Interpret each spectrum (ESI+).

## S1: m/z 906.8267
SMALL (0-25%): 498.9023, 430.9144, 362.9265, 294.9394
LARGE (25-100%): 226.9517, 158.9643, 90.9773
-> Likely salt cluster ion: C13H13O26Na14+. A better scan would help confirm this. Estimated probability 0.88. Observed at 12.7 min.

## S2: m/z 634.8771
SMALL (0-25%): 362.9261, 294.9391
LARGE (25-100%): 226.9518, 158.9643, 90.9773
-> Likely inorganic or metal-containing ion. Estimated probability 0.80. Observed at 12.7 min.

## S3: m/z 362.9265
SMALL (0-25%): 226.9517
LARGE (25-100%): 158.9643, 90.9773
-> Likely salt cluster ion: C5H5O10Na6+. Estimated probability 0.94. Observed at 12.7 min.

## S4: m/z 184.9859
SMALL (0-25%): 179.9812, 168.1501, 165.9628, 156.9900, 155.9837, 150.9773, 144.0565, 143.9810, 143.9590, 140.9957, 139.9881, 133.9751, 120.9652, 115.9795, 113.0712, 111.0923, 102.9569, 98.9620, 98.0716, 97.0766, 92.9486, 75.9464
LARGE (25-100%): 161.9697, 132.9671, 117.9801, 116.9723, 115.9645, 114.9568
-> Likely inorganic or metal-containing ion. Estimated probability 0.80. Observed at 12.8 min.

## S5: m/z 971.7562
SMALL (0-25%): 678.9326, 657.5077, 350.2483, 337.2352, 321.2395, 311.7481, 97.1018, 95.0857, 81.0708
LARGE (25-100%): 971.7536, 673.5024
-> Ion formula probably C57H104NaO10+. Observed at 12.8 min.
Peak formulas, by exact mass: 81.0708 C6H9+; 95.0857 C7H11+; 97.1018 C7H13+; 337.2352 C18H34NaO4+; 350.2483 C21H34O4+•; 657.5077 C39H70NaO6+; 673.5024 C39H70NaO7+; 971.7536 C57H104NaO10+ precursor

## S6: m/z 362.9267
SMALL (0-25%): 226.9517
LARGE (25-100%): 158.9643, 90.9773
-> Likely salt cluster ion: C5H5O10Na6+. Estimated probability 0.94. Observed at 12.8 min.

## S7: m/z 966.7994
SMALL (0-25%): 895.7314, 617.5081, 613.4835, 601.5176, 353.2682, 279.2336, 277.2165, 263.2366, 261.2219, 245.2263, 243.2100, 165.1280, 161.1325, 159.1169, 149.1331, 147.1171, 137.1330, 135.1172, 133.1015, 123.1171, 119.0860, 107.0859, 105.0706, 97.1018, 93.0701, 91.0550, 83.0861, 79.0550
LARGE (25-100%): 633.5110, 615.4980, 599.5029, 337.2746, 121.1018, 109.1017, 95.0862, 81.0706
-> Ion formula probably C57H108NO10+. Observed at 12.9 min.
Peak formulas, by exact mass: 79.0550 C6H7+; 81.0706 C6H9+; 83.0861 C6H11+; 91.0550 C7H7+; 93.0701 C7H9+; 95.0862 C7H11+; 97.1018 C7H13+; 105.0706 C8H9+; 107.0859 C8H11+; 109.1017 C8H13+; 119.0860 C9H11+; 121.1018 C9H13+; 123.1171 C9H15+; 133.1015 C10H13+; 135.1172 C10H15+; 137.1330 C10H17+; 147.1171 C11H15+; 149.1331 C11H17+; 159.1169 C12H15+; 161.1325 C12H17+; 165.1280 C11H17O+; 245.2263 C18H29+; 261.2219 C18H29O+; 263.2366 C18H31O+; 277.2165 C18H29O2+; 279.2336 C18H31O2+; 337.2746 C21H37O3+; 353.2682 C21H37O4+; 633.5110 C39H69O6+

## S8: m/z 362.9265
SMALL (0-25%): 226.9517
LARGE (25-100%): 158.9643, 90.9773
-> Likely inorganic or metal-containing ion. Estimated probability 0.80. Observed at 12.9 min.

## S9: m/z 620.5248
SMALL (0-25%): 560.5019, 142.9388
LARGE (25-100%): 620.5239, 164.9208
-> Likely inorganic or metal-containing ion. Estimated probability 0.80. Observed at 12.9 min.

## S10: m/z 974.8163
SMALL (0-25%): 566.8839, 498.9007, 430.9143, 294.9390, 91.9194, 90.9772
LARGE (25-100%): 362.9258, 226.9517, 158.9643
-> Likely salt cluster ion: C14H10O24F6Na13+. Estimated probability 0.88. Observed at 12.9 min.

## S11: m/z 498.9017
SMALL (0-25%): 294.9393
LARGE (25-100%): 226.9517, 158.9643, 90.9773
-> Likely salt cluster ion: C7H3O10F6Na6+. Estimated probability 0.96. Observed at 13.0 min.

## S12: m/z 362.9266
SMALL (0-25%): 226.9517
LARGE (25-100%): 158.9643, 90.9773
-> Likely salt cluster ion: C5H5O10Na6+. Estimated probability 0.94. Observed at 13.0 min.

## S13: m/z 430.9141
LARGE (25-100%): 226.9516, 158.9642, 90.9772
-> Likely salt cluster ion: C6H6O12Na7+. Estimated probability 0.84. Observed at 13.0 min.

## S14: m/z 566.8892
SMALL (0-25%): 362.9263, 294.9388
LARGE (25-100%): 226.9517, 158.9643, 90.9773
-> Likely inorganic or metal-containing ion. Estimated probability 0.80. Observed at 13.1 min.

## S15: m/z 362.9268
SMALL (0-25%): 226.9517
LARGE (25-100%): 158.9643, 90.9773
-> Likely inorganic or metal-containing ion. Estimated probability 0.80. Observed at 13.1 min.

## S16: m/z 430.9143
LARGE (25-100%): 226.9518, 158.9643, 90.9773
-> Likely salt cluster ion: C6H6O12Na7+. Estimated probability 0.84. Observed at 13.1 min.

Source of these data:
Source: Mus musculus
Mass spectrometer: Q Exactive
Health: healthy
Material: feces
Extract: methanol-water (4:1)
Method: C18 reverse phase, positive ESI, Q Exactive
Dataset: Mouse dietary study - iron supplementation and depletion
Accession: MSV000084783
